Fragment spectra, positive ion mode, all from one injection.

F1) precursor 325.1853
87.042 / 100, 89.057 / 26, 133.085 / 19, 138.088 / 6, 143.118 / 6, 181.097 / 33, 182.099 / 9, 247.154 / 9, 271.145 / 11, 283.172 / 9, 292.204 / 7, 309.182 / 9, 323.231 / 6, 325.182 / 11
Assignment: Tentative composition C14H29O8+. This scan alone may not settle the call. Some main peaks are unassigned, so the spectrum may be mixed. Elutes at 2.8 min.

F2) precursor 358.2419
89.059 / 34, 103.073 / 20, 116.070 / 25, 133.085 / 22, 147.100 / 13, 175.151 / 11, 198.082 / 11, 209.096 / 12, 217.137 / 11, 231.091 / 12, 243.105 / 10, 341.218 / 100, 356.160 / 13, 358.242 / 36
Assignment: Tentative composition C15H36NO8+. This scan alone may not settle the call. (p = 0.83). Elutes at 2.7 min.
Fragment ions: m/z 89.059 C4H9O2+; m/z 133.085 C6H13O3+; m/z 341.218 C15H33O8+ (loss of NH3); m/z 358.242 C15H36NO8+ precursor

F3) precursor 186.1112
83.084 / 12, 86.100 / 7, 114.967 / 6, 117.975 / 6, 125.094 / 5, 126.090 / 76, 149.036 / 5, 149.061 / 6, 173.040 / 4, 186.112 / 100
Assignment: Likely formula C9H15NO3 ([M+H]+, ion C9H16NO3+). This scan alone may not settle the call. (p = 0.81). Elutes at 2.8 min.
Fragment ions: m/z 126.090 C7H12NO+ (loss of C2H4O2); m/z 186.112 C9H16NO3+ precursor

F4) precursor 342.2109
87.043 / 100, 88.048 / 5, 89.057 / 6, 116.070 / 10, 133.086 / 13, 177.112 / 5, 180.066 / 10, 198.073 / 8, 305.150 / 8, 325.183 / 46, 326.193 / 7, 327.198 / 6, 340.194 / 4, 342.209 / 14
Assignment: Precursor loses NH3 to 325.183. Small ions: 133.086 C6H13O3+, 116.070 C5H10NO2+. No confident formula. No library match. Elutes at 2.8 min.

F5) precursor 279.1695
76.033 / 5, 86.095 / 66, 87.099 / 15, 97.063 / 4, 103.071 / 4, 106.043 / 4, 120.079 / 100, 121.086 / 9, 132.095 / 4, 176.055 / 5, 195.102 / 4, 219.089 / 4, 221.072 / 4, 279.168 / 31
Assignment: Ion formula C15H23N2O3+; adduct and structure open. This scan alone may not settle the call. Elutes at 2.8 min.

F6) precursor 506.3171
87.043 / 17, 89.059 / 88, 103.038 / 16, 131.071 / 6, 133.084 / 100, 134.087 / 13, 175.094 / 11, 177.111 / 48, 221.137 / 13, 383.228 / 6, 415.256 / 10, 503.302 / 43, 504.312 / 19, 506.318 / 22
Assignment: Small ions: 103.038 C4H7O3+, 89.059 C4H9O2+. No confident formula. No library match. Elutes at 2.9 min.

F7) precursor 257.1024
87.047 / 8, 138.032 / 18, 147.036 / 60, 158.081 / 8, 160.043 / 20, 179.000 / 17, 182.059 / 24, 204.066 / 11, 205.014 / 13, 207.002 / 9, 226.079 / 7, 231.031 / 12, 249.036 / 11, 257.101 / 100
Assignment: No confident formula. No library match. Elutes at 2.8 min.

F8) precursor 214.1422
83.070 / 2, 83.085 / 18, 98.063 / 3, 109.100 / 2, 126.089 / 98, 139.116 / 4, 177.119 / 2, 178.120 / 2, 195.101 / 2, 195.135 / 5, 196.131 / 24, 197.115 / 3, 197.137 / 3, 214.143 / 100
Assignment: Tentative composition C11H20NO3+. This scan alone may not settle the call. Elutes at 2.9 min.

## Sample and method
Species: Homo sapiens
MS platform: maXis
Study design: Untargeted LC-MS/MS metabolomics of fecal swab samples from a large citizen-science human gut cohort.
Material: feces
Clinical group: unhealthy (not otherwise specified)
Extract: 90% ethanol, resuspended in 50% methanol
Project: AmericanGut3K dataset
